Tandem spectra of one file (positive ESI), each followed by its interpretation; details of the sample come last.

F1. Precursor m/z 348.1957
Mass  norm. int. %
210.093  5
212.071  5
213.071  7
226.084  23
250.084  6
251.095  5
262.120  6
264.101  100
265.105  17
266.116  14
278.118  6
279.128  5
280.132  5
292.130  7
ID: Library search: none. Candidate ion formulas, none certain: C23H26NO2+, score 0.70. The first would be C23H25NO2 as [M+H]+. If C23H26NO2+: main product ions: 280.132 C18H18NO2+, 278.118 C18H16NO2+, 266.116 C17H16NO2+, 264.101 C17H14NO2+, 212.071 C13H10NO2+. Eluted at 7.9 min.

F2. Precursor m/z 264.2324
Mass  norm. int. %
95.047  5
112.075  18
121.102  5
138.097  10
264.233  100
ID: C17H30NO+; most likely C17H29NO as [M+H]+. No structure assigned. Estimated probability 0.75. Eluted at 7.9 min.
Peak assignments: 264.233 C17H30NO+ precursor; 121.102 C9H13+; 112.075 C6H10NO+
Ranked candidates for C17H29NO [M+H]+: 5,9,13-trimethyltetradeca-4,8,12-trienamide, CC(C)=CCCC(C)=CCCC(C)=CCCC(N)=O, p=0.12; N,N,3,7,11-pentamethyldodeca-2,6,10-trienamide, CC(C)=CCCC(C)=CCCC(C)=CC(=O)N(C)C, p=0.04; N-cycloundecyl-2-ethenylbut-2-enamide, C=CC(=CC)C(=O)NC1CCCCCCCCCC1, p=0.03; none of these, p=0.81

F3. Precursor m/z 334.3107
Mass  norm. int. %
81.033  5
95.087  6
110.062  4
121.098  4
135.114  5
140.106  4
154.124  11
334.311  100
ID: The ion is C22H40NO+. A better scan would help confirm this. Eluted at 9.1 min.

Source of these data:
Source given for the study: food metagenome
Mass spectrometer: maXis
Method: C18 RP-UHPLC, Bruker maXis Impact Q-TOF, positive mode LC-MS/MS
Material: food and beverage
Extract: ethanol
Dataset: Global Foodomics dataset 3500
Tags: food
Accession: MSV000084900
